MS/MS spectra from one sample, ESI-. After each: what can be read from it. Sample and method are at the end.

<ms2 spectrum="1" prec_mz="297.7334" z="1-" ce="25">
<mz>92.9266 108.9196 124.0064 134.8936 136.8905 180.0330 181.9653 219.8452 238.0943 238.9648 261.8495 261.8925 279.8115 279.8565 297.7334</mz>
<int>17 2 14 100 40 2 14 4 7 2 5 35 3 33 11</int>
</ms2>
Reads as inorganic or metal-containing ion. The spectrum may be mixed. Retention time: 45 s.

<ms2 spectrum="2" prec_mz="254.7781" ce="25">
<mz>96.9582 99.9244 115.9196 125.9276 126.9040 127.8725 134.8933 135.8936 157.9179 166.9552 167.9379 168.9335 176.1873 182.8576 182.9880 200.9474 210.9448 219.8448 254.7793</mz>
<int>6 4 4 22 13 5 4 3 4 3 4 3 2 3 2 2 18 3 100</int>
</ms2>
Reads as inorganic or metal-containing ion. Retention time: 45 s.

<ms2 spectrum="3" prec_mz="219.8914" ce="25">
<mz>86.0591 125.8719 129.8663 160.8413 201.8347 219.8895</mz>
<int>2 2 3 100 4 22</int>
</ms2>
Reads as inorganic or metal-containing ion. Retention time: 44 s.

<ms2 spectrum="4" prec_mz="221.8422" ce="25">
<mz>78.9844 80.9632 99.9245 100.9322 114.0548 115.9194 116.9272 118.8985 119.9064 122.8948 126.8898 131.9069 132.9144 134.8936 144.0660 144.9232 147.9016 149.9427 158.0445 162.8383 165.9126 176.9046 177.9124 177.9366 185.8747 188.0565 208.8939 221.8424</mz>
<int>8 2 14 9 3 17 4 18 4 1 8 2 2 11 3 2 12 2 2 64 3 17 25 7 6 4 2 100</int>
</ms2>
Reads as inorganic or metal-containing ion. Retention time: 45 s.

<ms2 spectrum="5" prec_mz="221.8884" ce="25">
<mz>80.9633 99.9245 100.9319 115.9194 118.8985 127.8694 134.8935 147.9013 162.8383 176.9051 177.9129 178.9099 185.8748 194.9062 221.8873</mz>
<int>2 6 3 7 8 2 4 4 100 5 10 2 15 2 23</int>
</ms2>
Reads as inorganic or metal-containing ion. Retention time: 44 s.

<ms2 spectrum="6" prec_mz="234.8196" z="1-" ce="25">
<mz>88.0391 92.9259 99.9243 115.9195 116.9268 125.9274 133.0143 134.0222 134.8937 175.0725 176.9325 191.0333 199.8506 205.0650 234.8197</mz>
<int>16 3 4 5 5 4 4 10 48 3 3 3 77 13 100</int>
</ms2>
Reads as inorganic or metal-containing ion. Retention time: 46 s.

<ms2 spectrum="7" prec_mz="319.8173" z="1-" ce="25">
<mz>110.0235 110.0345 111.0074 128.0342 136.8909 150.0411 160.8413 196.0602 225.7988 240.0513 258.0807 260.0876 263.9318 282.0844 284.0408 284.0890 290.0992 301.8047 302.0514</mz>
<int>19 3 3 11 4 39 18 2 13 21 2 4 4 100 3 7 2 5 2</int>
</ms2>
Reads as inorganic or metal-containing ion. This scan alone may not settle the call. The spectrum may be mixed. Retention time: 44 s.

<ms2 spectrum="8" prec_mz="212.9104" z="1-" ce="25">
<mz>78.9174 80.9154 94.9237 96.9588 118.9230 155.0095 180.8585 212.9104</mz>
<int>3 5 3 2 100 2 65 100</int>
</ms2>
Reads as inorganic or metal-containing ion. Retention time: 45 s.

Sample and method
Instrument: Thermo Q Exactive Orbitrap
Method: negative ion mode
Run type: pooled QC
Sample metadata: chromatography: Reversed phase; ACQUITY UPLC CSH C18 (150 x 2.1mm,1.7um); material: Renal cancer cells (RCC4)
Project: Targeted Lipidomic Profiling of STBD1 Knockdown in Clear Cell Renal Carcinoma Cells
